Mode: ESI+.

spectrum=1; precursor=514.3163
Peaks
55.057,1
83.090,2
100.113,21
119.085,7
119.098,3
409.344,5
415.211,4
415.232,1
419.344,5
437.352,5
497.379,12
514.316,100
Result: Tentative composition C30H44NO6+. This scan alone may not settle the call. Retention 5.0 min.

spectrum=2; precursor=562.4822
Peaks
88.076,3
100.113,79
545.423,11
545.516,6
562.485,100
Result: Small ions: 100.113 C6H14N+. Ranked ion formulas (unconfirmed): C35H64NO4+ (63% of fragment height). Retention 5.0 min.

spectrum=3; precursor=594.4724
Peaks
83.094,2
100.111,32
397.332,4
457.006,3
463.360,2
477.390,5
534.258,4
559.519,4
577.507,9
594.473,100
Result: Small ions: 100.111 C6H14N+. Ranked ion formulas (unconfirmed): C35H64NO6+ (43% of fragment height). Retention 5.0 min.

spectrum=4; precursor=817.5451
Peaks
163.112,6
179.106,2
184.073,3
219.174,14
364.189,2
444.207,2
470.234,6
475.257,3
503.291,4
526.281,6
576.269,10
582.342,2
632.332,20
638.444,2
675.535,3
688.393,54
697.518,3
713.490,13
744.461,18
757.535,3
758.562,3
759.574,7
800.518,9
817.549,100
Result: Tentative composition C48H73N4O7+. This scan alone may not settle the call. Retention 5.0 min.
Annotated peaks: 163.112 C11H15O+; 184.073 C7H10N3O3+; 219.174 C15H23O+; 470.234 C30H32NO4+; 475.257 C24H35N4O6+; 503.291 C31H39N2O4+; 526.281 C30H40NO7+; 576.269 C32H38N3O7+; 632.332 C36H46N3O7+; 688.393 C40H54N3O7+; 744.461 C44H62N3O7+; 800.518 C48H70N3O7+; 817.549 precursor

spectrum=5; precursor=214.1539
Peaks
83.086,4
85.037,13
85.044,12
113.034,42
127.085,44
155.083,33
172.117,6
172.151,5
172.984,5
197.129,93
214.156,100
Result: Tentative composition C10H20N3O2+. Retention 5.1 min.
Annotated peaks: 113.034 C4H5N2O2+; 155.083 C7H11N2O2+; 197.129 C10H17N2O2+; 214.156 precursor

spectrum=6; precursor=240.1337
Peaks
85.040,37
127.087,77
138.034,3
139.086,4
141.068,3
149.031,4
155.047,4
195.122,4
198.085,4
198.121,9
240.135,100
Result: Tentative composition C11H18N3O3+. Retention 5.1 min.
Annotated peaks: 85.040 C3H5N2O+; 127.087 C6H11N2O+; 139.086 C7H11N2O+; 240.135 precursor

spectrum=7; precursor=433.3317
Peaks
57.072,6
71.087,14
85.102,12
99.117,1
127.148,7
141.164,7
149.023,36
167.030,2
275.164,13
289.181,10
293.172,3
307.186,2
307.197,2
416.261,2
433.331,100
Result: Ion C27H45O4+, likely [M+H]+ of C27H44O4; structure open. Class: Benzene and substituted derivatives. This scan alone may not settle the call. Retention 5.1 min.
Annotated peaks: 127.148 C9H19+; 141.164 C10H21+; 149.023 C8H5O3+; 275.164 C17H23O3+; 289.181 C18H25O3+; 433.331 precursor
Candidates for C27H44O4 [M+H]+, with the chance of each: 2-O-decyl 1-O-nonyl benzene-1,2-dicarboxylate, CCCCCCCCCCOC(=O)c1ccccc1C(=O)OCCCCCCCCC 0.13; none of these 0.87

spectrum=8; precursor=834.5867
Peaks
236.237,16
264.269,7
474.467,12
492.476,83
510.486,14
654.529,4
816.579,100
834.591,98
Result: Ion formula C44H84NO13+; adduct and structure open. Retention 5.1 min.
Annotated peaks: 236.237 C16H30N+; 264.269 C18H34N+; 474.467 C32H60NO+; 492.476 C32H62NO2+; 510.486 C32H64NO3+; 654.529 C38H72NO7+; 834.591 precursor

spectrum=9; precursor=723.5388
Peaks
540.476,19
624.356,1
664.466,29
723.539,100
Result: Tentatively the lipid SM 34:2;O2 (C39H77N2O6P, [M+Na]+). Retention 5.3 min.
Annotated peaks: 664.466 C36H68NNaO6P+; 723.539 precursor

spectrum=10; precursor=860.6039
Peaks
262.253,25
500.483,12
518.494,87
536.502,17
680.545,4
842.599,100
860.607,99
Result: Tentatively the lipid Hex2Cer 34:2;O2 (C46H85NO13, [M+H]+). Retention 5.3 min.
Annotated peaks: 262.253 C18H32N+; 500.483 C34H62NO+; 518.494 C34H64NO2+; 536.502 C34H66NO3+; 680.545 C40H74NO7+; 842.599 C46H84NO12+; 860.607 precursor

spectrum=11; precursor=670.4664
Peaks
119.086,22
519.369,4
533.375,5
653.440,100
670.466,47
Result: Ion C40H64NO7+, likely [M+NH4]+ of C40H60O7; structure open. Retention 5.4 min.
Annotated peaks: 119.086 C9H11+; 519.369 C31H51O6+; 653.440 C40H61O7+; 670.466 precursor
Candidates for C40H60O7 [M+NH4]+, with the chance of each: CCCCCCCCCCCCCCCCCC(=O)OCC(O)C1OC(c2ccc(C)cc2)OC2COC(c3ccc(C)cc3)OC21 0.30; CCCCCCCCCCCCCCCCCC(=O)OCC(O)C1OC(c2ccc(C)c(C)c2)OC2COC(c3ccccc3)OC21 (in silico) 0.03; CCCCCCCCCCCCCCCC(=O)OCC(O)C1OC(c2ccc(CC)cc2)OC2COC(c3ccc(CC)cc3)OC21 (in silico) 0.03; none of these 0.64

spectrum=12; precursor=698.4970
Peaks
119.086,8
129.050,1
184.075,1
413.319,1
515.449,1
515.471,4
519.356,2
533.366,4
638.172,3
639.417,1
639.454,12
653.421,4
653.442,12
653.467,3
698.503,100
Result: Precursor loses C2H7N to 653.442. Small ions: 119.086 C9H11+. Retention 5.4 min.

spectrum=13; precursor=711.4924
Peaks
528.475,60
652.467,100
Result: Tentative composition C42H67N2O7+. This ion alone may not settle the call. Retention 5.4 min.

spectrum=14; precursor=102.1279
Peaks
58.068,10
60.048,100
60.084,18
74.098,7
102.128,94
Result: Tentative composition C6H16N+. Much of the strong signal is not assigned to this ion. Retention 5.4 min.

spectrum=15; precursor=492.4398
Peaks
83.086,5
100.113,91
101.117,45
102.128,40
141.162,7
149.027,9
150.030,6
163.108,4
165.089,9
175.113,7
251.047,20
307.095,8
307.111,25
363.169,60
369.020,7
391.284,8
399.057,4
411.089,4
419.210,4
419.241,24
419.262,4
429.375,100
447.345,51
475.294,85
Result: Tentative composition C31H58NO3+. This scan alone may not settle the call. Retention 5.4 min.

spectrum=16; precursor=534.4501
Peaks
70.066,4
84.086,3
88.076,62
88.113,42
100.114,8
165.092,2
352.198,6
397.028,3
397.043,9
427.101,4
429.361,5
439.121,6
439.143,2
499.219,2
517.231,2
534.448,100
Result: Small ions: 88.113 C5H14N+, 88.076 C4H10NO+, 70.066 C4H8N+. Ranked ion formulas (unconfirmed): C33H60NO4+ (45% of fragment height). Retention 5.5 min.

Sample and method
Sample origin: Homo sapiens
Clinical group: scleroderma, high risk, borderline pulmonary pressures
Treatment: peak exercise
Material: plasma
Method: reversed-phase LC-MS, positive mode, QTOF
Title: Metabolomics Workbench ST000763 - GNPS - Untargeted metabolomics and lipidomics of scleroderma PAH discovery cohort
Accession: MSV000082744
